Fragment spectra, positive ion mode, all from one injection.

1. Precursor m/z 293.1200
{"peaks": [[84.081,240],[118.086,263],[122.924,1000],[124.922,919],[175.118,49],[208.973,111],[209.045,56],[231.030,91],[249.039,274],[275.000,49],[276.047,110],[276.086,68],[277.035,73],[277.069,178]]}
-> Small ions: 118.086 C5H12NO2+, 84.081 C5H10N+. Commonly read as 84.081 (lysine or pipecolate immonium), though other structures fit. Formula: undetermined. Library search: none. RT = 0.2 min

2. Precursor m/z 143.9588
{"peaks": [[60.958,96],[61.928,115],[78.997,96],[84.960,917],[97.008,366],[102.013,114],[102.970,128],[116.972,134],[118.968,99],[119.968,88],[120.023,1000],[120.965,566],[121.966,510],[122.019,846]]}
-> Reads as inorganic or metal-containing ion. Estimated probability 0.80. RT = 3.6 min

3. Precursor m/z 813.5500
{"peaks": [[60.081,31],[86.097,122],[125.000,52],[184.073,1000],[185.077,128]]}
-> Composition C44H79NO10P+; not identified further. Class: Glycerophospholipids. What was isolated is the M+1 isotope of that ion. Estimated probability 0.94. RT = 8.1 min

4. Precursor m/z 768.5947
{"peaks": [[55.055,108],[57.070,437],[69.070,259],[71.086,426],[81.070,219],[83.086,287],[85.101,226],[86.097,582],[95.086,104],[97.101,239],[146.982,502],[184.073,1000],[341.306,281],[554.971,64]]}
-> Small ions: 97.101 C7H13+, 95.086 C7H11+, 86.097 C5H12N+, 85.101 C6H13+, 83.086 C6H11+, 81.070 C6H9+, 71.086 C5H11+, 69.070 C5H9+, 57.070 C4H9+, 55.055 C4H7+. Formula: undetermined. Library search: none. RT = 8.4 min

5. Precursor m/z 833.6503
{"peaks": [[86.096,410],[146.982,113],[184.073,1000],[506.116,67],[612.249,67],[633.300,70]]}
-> Tentative composition C47H91N2NaO6P+. Estimated probability 0.67. RT = 8.4 min.
Assigned peaks: m/z 146.982 C2H5NaO4P+ | m/z 86.096 C5H12N+

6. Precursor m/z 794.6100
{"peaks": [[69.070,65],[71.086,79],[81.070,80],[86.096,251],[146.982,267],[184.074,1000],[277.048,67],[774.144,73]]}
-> Small ions: 86.096 C5H12N+, 81.070 C6H9+, 71.086 C5H11+, 69.070 C5H9+. Formula: undetermined. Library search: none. RT = 8.8 min

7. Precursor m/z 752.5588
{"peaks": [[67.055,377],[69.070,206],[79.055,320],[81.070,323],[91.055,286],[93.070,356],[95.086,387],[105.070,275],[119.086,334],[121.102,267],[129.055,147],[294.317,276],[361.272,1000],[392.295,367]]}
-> Composition C43H79NO7P+; not identified further. Class: Glycerophospholipids. Estimated probability 1.00. RT = 9.0 min.
Assigned peaks: m/z 392.295 C27H38NO+ | m/z 129.055 C6H9O3+ | m/z 121.102 C9H13+ | m/z 119.086 C9H11+ | m/z 105.070 C8H9+ | m/z 95.086 C7H11+ | m/z 93.070 C7H9+ | m/z 91.055 C7H7+ | m/z 81.070 C6H9+ | m/z 79.055 C6H7+ | m/z 69.070 C5H9+ | m/z 67.055 C5H7+

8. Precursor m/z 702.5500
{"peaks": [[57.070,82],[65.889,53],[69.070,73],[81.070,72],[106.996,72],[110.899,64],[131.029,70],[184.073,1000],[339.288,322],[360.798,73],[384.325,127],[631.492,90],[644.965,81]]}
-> Small ions: 81.070 C6H9+, 69.070 C5H9+, 57.070 C4H9+. Formula: undetermined. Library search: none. RT = 9.0 min

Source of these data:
Organism: Mus musculus
Acquired on: Q Exactive
Method: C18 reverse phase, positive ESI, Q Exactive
Extract: methanol-water (1:1)
Material: ovary
Sex: female
Title: ABX 3D Mouse Plates 17-21
